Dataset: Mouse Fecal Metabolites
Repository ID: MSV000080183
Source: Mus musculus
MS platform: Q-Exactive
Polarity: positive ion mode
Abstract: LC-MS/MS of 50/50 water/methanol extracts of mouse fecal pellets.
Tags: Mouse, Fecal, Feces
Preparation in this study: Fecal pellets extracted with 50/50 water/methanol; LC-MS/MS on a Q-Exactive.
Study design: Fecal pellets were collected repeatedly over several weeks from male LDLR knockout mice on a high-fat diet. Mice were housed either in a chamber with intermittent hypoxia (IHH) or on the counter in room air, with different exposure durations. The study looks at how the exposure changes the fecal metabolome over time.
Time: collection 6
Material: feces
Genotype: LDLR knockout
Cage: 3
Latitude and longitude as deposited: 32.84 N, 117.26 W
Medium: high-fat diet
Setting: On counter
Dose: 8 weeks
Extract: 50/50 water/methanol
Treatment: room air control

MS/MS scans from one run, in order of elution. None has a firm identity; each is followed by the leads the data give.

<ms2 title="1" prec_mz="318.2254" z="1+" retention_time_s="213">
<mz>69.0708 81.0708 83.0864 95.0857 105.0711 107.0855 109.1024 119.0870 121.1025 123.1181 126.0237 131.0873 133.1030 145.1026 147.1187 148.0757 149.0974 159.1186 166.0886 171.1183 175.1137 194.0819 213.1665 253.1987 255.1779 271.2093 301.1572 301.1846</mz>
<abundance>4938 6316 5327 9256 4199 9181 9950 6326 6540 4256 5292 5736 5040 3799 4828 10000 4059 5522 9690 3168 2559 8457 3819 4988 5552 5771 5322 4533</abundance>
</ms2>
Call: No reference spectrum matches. No formula scored well. Fragments with one fitting formula: 107.0855 C8H11+, 95.0857 C7H11+, 83.0864 C6H11+, 81.0708 C6H9+, 69.0708 C5H9+.

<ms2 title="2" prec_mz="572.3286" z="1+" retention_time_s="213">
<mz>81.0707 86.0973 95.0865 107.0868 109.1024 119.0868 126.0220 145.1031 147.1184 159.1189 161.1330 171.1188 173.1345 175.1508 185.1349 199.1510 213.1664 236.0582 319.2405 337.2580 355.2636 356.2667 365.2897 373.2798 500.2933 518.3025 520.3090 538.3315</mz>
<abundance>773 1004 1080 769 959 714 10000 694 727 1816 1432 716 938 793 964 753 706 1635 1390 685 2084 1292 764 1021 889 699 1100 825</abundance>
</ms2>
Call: Ion C29H50NO8S+, likely [M+H]+ of C29H49NO8S; structure open. Likely class: Steroids and steroid derivatives. Confidence 0.73.
Assigned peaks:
  81.0707 C6H9+
  86.0973 C5H12N+
  95.0865 C7H11+
  126.0220 C2H8NO3S+
  161.1330 C12H17+
  175.1508 C10H23S+
  185.1349 C11H21S+
  199.1510 C12H23S+
  213.1664 C13H25S+
  236.0582 C8H14NO5S+
  355.2636 C24H35O2+
  365.2897 C19H41O6+
  373.2798 C24H39NS+•

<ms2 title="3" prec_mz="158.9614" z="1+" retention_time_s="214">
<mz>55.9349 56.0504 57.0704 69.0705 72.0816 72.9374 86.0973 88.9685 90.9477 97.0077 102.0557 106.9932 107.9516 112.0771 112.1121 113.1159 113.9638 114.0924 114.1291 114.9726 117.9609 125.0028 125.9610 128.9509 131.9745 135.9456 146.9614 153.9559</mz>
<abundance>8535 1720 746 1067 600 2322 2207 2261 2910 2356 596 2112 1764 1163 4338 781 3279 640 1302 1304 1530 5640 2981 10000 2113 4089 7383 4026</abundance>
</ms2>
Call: Likely inorganic or metal-containing ion. Confidence 0.80.
